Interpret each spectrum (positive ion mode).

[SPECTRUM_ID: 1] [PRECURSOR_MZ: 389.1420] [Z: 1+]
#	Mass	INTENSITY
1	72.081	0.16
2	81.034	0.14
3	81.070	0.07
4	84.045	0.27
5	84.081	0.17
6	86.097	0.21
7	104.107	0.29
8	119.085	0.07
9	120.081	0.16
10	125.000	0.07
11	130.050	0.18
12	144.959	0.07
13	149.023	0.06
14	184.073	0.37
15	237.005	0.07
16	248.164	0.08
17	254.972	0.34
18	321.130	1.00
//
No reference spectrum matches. Formula: undetermined. Low-mass fragments fit 120.081 C8H10N+, 104.107 C5H14NO+, 86.097 C5H12N+, 84.081 C5H10N+, 84.045 C4H6NO+, 81.070 C6H9+, 72.081 C4H10N+. Possible markers: 120.081 (phenylalanine immonium), 104.107 (choline), 84.081 (lysine or pipecolate immonium). Elutes at 3.6 min.

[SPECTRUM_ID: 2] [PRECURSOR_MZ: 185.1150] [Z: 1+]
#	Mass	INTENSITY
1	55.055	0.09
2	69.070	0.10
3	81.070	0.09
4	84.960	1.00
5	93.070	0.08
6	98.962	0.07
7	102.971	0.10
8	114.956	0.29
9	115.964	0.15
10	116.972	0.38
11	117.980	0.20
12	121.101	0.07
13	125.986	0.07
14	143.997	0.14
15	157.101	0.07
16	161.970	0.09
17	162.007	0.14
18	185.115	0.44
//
Reads as inorganic or metal-containing ion. A better scan would help confirm this. Elutes at 3.6 min.

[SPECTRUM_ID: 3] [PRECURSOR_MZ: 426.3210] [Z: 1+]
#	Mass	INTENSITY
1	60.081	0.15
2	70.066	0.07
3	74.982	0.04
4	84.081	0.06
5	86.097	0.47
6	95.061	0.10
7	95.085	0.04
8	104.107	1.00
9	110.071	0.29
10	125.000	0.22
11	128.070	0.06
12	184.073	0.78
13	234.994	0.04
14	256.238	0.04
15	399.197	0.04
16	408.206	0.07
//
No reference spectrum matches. Formula: undetermined. Low-mass fragments fit 104.107 C5H14NO+, 95.061 C5H7N2+, 86.097 C5H12N+, 84.081 C5H10N+, 70.066 C4H8N+, 60.081 C3H10N+. Possible markers: 104.107 (choline). Elutes at 3.7 min.

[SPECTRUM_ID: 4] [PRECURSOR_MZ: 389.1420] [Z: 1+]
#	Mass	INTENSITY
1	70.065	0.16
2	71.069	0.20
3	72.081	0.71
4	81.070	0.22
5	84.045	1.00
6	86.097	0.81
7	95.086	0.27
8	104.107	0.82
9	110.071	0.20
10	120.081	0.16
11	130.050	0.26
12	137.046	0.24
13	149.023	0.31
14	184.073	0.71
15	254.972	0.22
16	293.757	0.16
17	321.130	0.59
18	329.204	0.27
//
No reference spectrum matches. Formula: undetermined. Low-mass fragments fit 130.050 C5H8NO3+, 120.081 C8H10N+, 104.107 C5H14NO+, 95.086 C7H11+, 86.097 C5H12N+, 84.045 C4H6NO+, 81.070 C6H9+, 72.081 C4H10N+, 70.065 C4H8N+. Possible markers: 120.081 (phenylalanine immonium), 104.107 (choline), 84.045 (glutamate or glutamine fragment). Elutes at 3.7 min.

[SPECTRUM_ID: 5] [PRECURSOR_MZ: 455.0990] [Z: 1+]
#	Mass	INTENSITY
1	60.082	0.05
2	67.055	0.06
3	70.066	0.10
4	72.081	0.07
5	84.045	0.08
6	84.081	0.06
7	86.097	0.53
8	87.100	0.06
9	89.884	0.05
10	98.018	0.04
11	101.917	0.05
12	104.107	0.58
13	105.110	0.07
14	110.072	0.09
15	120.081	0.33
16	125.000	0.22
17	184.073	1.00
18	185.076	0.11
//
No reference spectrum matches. Formula: undetermined. Low-mass fragments fit 120.081 C8H10N+, 104.107 C5H14NO+, 86.097 C5H12N+, 84.081 C5H10N+, 84.045 C4H6NO+, 72.081 C4H10N+, 70.066 C4H8N+, 67.055 C5H7+, 60.082 C3H10N+. Possible markers: 120.081 (phenylalanine immonium), 104.107 (choline). Elutes at 3.7 min.

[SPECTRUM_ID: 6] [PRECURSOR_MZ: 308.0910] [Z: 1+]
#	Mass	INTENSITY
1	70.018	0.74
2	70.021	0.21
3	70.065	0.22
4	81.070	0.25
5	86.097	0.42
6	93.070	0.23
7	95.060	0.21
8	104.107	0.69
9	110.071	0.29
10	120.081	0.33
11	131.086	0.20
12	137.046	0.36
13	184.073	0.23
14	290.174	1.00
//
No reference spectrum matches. Formula: undetermined. Low-mass fragments fit 131.086 C10H11+, 120.081 C8H10N+, 104.107 C5H14NO+, 95.060 C5H7N2+, 93.070 C7H9+, 86.097 C5H12N+, 81.070 C6H9+, 70.065 C4H8N+. Possible markers: 120.081 (phenylalanine immonium), 104.107 (choline), 70.065 (proline immonium). Elutes at 3.7 min.

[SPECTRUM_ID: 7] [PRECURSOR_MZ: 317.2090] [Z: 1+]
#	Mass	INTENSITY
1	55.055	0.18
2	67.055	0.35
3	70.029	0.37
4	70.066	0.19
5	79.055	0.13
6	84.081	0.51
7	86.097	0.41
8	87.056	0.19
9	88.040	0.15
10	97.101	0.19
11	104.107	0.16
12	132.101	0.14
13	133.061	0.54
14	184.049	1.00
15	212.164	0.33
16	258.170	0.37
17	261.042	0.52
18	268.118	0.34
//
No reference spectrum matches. Formula: undetermined. Low-mass fragments fit 104.107 C5H14NO+, 97.101 C7H13+, 88.040 C3H6NO2+, 87.056 C3H7N2O+, 86.097 C5H12N+, 84.081 C5H10N+, 79.055 C6H7+, 70.066 C4H8N+, 70.029 C3H4NO+, 67.055 C5H7+, 55.055 C4H7+. Possible markers: 104.107 (choline), 84.081 (lysine or pipecolate immonium), 70.066 (proline immonium). Elutes at 3.7 min.

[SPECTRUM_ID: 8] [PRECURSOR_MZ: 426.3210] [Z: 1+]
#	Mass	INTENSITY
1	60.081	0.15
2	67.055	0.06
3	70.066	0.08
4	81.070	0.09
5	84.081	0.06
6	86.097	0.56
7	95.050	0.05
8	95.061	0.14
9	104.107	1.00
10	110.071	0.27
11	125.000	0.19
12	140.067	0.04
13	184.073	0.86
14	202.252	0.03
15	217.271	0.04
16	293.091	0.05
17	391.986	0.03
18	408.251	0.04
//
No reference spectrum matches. Formula: undetermined. Low-mass fragments fit 104.107 C5H14NO+, 95.061 C5H7N2+, 86.097 C5H12N+, 84.081 C5H10N+, 81.070 C6H9+, 70.066 C4H8N+, 67.055 C5H7+, 60.081 C3H10N+. Possible markers: 104.107 (choline). Elutes at 3.7 min.

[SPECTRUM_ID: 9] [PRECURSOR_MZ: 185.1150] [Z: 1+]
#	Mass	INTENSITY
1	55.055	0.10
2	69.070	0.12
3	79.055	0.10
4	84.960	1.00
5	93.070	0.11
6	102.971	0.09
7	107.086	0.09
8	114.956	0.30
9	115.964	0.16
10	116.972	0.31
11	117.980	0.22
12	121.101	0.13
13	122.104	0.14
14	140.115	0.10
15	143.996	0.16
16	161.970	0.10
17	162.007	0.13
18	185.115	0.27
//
Reads as inorganic or metal-containing ion. A better scan would help confirm this. Elutes at 3.7 min.

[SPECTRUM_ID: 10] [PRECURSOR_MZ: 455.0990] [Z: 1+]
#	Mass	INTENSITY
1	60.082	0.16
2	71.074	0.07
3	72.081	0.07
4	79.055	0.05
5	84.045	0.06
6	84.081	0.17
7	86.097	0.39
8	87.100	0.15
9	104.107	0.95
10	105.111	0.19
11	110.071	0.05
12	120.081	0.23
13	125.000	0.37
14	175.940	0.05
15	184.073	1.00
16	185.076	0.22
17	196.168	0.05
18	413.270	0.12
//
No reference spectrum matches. Formula: undetermined. Low-mass fragments fit 104.107 C5H14NO+, 86.097 C5H12N+, 84.081 C5H10N+, 84.045 C4H6NO+, 72.081 C4H10N+, 60.082 C3H10N+. Possible markers: 104.107 (choline), 84.081 (lysine or pipecolate immonium). Elutes at 3.7 min.

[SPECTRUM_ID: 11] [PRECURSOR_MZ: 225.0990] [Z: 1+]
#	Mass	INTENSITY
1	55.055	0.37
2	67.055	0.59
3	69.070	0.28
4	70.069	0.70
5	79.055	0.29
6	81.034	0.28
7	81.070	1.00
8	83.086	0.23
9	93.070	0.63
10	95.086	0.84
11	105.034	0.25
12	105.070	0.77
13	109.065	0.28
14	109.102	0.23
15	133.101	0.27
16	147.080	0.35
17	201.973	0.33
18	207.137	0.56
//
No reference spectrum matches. Formula: undetermined. Low-mass fragments fit 109.102 C8H13+, 95.086 C7H11+, 93.070 C7H9+, 83.086 C6H11+, 81.070 C6H9+, 79.055 C6H7+, 69.070 C5H9+, 67.055 C5H7+, 55.055 C4H7+. Elutes at 3.7 min.

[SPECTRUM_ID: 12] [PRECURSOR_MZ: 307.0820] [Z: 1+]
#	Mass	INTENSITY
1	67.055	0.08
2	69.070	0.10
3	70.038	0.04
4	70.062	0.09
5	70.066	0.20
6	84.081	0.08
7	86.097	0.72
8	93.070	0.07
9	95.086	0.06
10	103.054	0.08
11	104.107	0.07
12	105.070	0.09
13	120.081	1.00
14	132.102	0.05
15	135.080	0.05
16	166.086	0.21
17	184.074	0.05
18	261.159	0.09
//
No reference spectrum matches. Formula: undetermined. Low-mass fragments fit 104.107 C5H14NO+, 103.054 C8H7+, 95.086 C7H11+, 93.070 C7H9+, 86.097 C5H12N+, 84.081 C5H10N+, 70.066 C4H8N+, 69.070 C5H9+, 67.055 C5H7+. Possible markers: 70.066 (proline immonium). Elutes at 3.7 min.

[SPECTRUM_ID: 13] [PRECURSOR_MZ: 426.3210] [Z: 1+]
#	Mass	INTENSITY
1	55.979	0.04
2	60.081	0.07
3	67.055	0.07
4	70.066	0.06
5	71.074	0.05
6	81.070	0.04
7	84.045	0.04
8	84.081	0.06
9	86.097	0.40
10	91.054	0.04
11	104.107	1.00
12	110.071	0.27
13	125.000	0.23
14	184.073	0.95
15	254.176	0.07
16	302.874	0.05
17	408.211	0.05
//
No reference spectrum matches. Formula: undetermined. Low-mass fragments fit 104.107 C5H14NO+, 86.097 C5H12N+, 84.081 C5H10N+, 70.066 C4H8N+, 67.055 C5H7+, 60.081 C3H10N+. Possible markers: 104.107 (choline). Elutes at 3.7 min.

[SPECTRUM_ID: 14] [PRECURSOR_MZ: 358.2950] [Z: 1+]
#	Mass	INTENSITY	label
1	68.050	0.33
2	72.081	0.28
3	81.070	0.30	C6H9+
4	86.097	0.56
5	89.060	1.00
6	93.070	0.20	C7H9+
7	95.086	0.19	C7H11+
8	104.107	0.68
9	107.086	0.21	C8H11+
10	114.971	0.22
11	117.070	0.17	C9H9+
12	118.065	0.25
13	125.108	0.28
14	130.065	0.64
15	146.060	0.60
16	171.113	0.56
17	184.072	0.28
18	245.157	0.29
//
Tentative composition C20H40NO4+. A better scan would help confirm this. Elutes at 3.7 min.

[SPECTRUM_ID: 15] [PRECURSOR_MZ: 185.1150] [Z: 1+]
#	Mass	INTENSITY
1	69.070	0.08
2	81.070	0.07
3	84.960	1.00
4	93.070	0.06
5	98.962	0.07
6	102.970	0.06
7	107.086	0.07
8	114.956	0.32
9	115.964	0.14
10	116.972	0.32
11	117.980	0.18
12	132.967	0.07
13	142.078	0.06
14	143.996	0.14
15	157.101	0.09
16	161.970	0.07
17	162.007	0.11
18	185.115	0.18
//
Reads as inorganic or metal-containing ion. A better scan would help confirm this. Elutes at 3.7 min.

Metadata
Source: Papio
Acquired on: Q Exactive
Preparation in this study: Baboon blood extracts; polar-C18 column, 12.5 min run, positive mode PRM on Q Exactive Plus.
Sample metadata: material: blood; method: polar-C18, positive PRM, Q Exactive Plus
Study: Massive UTEP BB Pos PRM 04192019
Accession: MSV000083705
